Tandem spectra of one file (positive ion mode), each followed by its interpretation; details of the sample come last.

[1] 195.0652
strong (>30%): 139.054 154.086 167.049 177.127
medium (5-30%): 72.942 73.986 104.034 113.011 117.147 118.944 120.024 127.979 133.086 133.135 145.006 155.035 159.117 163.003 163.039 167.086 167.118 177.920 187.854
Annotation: Unknown. RT 3576 s.

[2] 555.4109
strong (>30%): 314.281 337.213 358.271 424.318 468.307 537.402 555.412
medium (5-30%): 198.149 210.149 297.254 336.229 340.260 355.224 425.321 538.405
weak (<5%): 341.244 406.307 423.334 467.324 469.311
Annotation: Unassigned. RT 3581 s.

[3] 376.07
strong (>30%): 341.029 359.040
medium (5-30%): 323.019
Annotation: Unassigned. RT 3607 s.

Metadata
Source given for the study: environmental samples
Acquired on: LTQ Orbitrap Velos Pro
Preparation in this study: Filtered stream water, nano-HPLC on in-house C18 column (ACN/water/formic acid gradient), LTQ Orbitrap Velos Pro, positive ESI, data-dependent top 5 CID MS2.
Run details: treatment: DBNPA biocide; setting: East Elk stream; microcosm type: abiotic; material: stream water; health: hydraulic fracturing unimpacted; time: day 14
Study: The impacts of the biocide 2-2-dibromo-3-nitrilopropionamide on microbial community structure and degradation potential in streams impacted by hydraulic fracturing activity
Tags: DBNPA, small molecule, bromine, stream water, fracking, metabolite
